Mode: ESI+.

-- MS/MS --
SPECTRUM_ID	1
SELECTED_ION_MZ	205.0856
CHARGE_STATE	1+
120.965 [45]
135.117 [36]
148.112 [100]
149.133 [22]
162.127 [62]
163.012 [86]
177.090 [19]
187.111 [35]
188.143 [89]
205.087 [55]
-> Precursor loses CO to 177.090. Best ion formula, uncertain: C12H13O3+. This spectrum alone may not be enough to confirm it. Observed at 4894 s.

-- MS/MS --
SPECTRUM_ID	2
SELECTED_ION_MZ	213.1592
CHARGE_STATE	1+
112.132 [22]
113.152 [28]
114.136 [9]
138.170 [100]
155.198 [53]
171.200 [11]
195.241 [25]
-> The ion is C11H21N2O2+. A better scan would help confirm this. Much of the strong signal is not assigned to this ion. Observed at 4757 s.

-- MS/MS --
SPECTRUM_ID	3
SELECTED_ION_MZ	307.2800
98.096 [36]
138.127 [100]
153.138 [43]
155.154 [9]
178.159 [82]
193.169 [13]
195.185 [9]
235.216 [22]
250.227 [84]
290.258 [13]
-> Low-mass fragments fit 98.096 C6H12N+. No formula scored well. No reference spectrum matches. Observed at 4836 s.

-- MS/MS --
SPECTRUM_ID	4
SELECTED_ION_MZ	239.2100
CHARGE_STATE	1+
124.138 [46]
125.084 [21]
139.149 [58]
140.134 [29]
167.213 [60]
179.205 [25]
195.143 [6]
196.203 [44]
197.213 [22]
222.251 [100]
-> The ion is C14H27N2O+. A better scan would help confirm this. Much of the strong signal is not assigned to this ion. Observed at 4817 s.

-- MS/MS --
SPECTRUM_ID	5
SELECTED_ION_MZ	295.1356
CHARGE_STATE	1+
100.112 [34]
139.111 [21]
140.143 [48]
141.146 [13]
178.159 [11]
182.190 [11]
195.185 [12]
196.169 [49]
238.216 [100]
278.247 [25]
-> Low-mass fragments fit 100.112 C6H14N+. No formula scored well. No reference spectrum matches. Observed at 4757 s.

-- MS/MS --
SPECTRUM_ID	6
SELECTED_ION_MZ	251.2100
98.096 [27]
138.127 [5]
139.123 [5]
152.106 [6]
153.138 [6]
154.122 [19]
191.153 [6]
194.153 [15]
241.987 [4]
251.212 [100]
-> Low-mass fragments fit 153.138 C9H17N2+, 139.123 C8H15N2+, 138.127 C9H16N+, 98.096 C6H12N+. Ranked ion formulas (unconfirmed): C15H27N2O+ 0.82. Top candidate: [M+H]+ of C15H26N2O. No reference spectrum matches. Observed at 4800 s.

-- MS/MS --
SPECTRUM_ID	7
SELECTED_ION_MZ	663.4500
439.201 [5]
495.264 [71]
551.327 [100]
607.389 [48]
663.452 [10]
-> Precursor loses C4H8 to 607.389. Likely Tris(2,4-di-tert-butylphenyl)phosphate, CC(C)(C)c1ccc(OP(=O)(Oc2ccc(C(C)(C)C)cc2C(C)(C)C)Oc2ccc(C(C)(C)C)cc2C(C)(C)C)c(C(C)(C)C)c1 (C42H63O4P, [M+H]+). Likely class: Organic phosphoric acids and derivatives. Observed at 4777 s.
Structure candidates for C42H63O4P [M+H]+, most likely first: Tris(2,4-di-tert-butylphenyl)phosphate, CC(C)(C)c1ccc(OP(=O)(Oc2ccc(C(C)(C)C)cc2C(C)(C)C)Oc2ccc(C(C)(C)C)cc2C(C)(C)C)c(C(C)(C)C)c1 0.80; tris(3,5-ditert-butylphenyl) phosphate, CC(C)(C)c1cc(OP(=O)(Oc2cc(C(C)(C)C)cc(C(C)(C)C)c2)Oc2cc(C(C)(C)C)cc(C(C)(C)C)c2)cc(C(C)(C)C)c1 0.04; something else 0.16

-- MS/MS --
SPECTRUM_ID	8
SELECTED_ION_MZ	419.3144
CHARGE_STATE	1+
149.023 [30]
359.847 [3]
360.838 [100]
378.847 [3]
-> Ion C26H43O4+, likely [M+H]+ of C26H42O4; structure open. Much of the strong signal is not assigned to this ion. Observed at 4780 s.

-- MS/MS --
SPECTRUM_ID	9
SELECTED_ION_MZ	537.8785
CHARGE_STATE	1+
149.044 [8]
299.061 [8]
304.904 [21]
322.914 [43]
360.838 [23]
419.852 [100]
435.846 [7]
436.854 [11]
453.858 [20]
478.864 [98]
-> Likely inorganic or metal-containing ion. Observed at 4867 s.

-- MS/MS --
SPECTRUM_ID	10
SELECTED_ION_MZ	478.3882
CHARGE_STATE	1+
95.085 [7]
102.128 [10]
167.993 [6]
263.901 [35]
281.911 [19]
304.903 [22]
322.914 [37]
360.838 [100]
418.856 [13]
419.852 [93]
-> Low-mass fragments fit 102.128 C6H16N+, 95.085 C7H11+. No formula scored well. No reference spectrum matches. Observed at 4766 s.

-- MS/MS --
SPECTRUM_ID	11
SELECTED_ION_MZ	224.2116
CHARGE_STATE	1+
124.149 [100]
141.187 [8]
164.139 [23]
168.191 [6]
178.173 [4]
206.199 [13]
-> The ion is C13H26N3+. A better scan would help confirm this. Much of the strong signal is not assigned to this ion. Observed at 4772 s.

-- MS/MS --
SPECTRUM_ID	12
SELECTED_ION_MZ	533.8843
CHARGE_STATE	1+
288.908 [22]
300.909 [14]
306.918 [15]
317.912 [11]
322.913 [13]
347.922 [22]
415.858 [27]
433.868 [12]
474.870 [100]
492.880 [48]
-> Likely inorganic or metal-containing ion. Observed at 4867 s.

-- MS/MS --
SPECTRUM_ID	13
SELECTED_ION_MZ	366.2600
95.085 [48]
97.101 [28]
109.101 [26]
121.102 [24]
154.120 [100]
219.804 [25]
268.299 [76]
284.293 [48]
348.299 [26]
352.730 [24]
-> Low-mass fragments fit 109.101 C8H13+, 97.101 C7H13+, 95.085 C7H11+. No formula scored well. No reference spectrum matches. Observed at 4891 s.

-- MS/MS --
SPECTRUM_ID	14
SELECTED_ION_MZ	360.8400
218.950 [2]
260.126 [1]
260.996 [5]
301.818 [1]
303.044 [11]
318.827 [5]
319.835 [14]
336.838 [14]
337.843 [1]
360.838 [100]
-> Likely inorganic or metal-containing ion. Observed at 4870 s.

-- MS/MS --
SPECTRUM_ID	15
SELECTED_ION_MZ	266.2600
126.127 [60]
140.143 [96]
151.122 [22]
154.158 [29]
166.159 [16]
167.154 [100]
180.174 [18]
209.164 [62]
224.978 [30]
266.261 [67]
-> Low-mass fragments fit 167.154 C10H19N2+, 154.158 C10H20N+, 151.122 C9H15N2+, 140.143 C9H18N+, 126.127 C8H16N+. No formula scored well. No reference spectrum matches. Observed at 4768 s.

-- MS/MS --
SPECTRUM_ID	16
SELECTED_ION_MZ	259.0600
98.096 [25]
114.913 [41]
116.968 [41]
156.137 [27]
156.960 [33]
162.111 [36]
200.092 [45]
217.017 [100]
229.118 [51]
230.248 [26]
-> Low-mass fragments fit 98.096 C6H12N+. No formula scored well. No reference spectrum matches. Observed at 4760 s.

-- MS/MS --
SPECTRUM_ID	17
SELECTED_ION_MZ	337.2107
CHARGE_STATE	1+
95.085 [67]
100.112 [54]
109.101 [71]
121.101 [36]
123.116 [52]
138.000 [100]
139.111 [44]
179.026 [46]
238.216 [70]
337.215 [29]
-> Low-mass fragments fit 123.116 C9H15+, 121.101 C9H13+, 109.101 C8H13+, 100.112 C6H14N+, 95.085 C7H11+. No formula scored well. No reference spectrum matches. Observed at 4850 s.

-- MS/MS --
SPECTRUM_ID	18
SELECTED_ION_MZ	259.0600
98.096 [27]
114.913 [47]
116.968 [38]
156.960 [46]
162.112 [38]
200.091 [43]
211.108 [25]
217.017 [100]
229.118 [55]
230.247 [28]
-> Low-mass fragments fit 98.096 C6H12N+. No formula scored well. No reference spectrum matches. Observed at 4881 s.

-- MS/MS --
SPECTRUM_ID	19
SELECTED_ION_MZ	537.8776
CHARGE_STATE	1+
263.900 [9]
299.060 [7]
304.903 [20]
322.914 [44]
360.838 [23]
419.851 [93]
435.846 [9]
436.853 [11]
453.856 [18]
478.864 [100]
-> Likely inorganic or metal-containing ion. Observed at 4803 s.

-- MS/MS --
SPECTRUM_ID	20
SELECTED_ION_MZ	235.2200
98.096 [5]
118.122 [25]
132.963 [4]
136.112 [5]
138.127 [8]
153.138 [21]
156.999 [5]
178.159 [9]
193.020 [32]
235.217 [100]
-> No formula scored well. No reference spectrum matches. Observed at 4874 s.

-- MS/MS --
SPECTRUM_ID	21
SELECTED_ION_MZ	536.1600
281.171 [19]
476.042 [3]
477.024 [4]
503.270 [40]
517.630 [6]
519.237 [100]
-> Likely siloxane background ion. A better scan would help confirm this. Observed at 4852 s.

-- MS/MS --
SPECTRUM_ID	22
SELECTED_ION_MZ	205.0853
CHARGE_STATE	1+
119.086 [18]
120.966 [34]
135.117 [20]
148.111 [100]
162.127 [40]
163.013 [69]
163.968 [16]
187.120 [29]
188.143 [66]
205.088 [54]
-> Precursor loses C3H2O3 to 119.086. Low-mass fragments fit 119.086 C9H11+. No formula scored well. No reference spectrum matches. Observed at 4832 s.

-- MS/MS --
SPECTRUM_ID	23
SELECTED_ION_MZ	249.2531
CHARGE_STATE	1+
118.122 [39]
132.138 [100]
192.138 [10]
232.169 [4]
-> Low-mass fragments fit 132.138 C7H18NO+, 118.122 C6H16NO+. No formula scored well. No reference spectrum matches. Observed at 4888 s.

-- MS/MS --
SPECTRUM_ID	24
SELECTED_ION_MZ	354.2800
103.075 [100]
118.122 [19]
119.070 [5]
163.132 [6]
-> Low-mass fragments fit 163.132 C8H19O3+, 119.070 C5H11O3+, 118.122 C6H16NO+. No formula scored well. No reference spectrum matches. Observed at 4772 s.

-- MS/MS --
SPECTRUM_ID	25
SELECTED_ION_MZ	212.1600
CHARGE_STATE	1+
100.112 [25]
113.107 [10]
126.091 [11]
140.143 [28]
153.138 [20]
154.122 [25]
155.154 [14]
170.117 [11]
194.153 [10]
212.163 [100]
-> Low-mass fragments fit 100.112 C6H14N+. No formula scored well. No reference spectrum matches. Observed at 4801 s.

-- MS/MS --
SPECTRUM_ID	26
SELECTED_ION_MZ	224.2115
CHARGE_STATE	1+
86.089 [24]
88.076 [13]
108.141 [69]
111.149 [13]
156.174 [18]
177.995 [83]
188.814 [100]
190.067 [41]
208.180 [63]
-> The ion is C13H26N3+. A better scan would help confirm this. Much of the strong signal is not assigned to this ion. Observed at 4834 s.

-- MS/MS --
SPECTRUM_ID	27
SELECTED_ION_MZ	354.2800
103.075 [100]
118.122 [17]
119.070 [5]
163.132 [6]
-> Low-mass fragments fit 163.132 C8H19O3+, 118.122 C6H16NO+. No formula scored well. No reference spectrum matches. Observed at 4834 s.

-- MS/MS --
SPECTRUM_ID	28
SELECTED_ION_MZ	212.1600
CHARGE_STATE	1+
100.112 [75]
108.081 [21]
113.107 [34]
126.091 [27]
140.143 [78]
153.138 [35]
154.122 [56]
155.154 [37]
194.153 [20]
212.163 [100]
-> Low-mass fragments fit 100.112 C6H14N+. No formula scored well. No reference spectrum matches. Observed at 4877 s.

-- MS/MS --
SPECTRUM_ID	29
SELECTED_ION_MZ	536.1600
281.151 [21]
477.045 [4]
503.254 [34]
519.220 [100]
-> Likely siloxane background ion. A better scan would help confirm this. Observed at 4788 s.

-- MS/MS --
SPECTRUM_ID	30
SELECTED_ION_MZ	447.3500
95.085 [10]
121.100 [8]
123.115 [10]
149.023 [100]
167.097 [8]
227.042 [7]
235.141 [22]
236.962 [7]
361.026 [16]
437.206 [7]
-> Low-mass fragments fit 121.100 C9H13+, 95.085 C7H11+. No formula scored well. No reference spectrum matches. Observed at 4854 s.

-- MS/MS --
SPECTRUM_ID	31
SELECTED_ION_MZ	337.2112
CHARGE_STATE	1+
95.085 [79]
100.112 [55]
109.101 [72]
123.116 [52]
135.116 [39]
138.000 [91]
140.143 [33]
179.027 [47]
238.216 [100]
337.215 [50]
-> Low-mass fragments fit 135.116 C10H15+, 123.116 C9H15+, 109.101 C8H13+, 100.112 C6H14N+, 95.085 C7H11+. No formula scored well. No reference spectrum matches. Observed at 4786 s.

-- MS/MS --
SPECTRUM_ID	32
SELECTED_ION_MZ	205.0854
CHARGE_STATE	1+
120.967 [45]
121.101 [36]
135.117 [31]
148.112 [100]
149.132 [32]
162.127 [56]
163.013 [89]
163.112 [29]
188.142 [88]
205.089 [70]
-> Low-mass fragments fit 121.101 C9H13+. No formula scored well. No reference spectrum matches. Observed at 4769 s.

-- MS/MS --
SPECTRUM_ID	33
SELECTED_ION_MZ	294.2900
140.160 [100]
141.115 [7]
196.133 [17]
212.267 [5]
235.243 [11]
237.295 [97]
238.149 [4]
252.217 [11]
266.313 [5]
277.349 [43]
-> The ion is C18H36N3+. A better scan would help confirm this. Much of the strong signal is not assigned to this ion. Observed at 4814 s.

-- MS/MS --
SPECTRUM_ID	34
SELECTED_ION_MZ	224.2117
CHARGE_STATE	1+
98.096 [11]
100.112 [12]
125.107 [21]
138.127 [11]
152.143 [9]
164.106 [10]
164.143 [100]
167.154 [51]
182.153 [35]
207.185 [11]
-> Precursor loses NH3 to 207.185. Ion C13H26N3+, likely [M+H]+ of C13H25N3; structure open. Observed at 4895 s.
Structure candidates for C13H25N3 [M+H]+, most likely first: CC(C)C1N2CC3(C)CN1CC(C)(C2)C3N 0.11; something else 0.89

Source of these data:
Species: Homo sapiens
Acquired on: LTQ Orbitrap Velos
Run details: material: primary human airway epithelial cells; time: 36 h; treatment: icMERS-CoV infection; method: lipidomics LC-MS/MS positive mode, HSS T3 column, LTQ Orbitrap Velos
Data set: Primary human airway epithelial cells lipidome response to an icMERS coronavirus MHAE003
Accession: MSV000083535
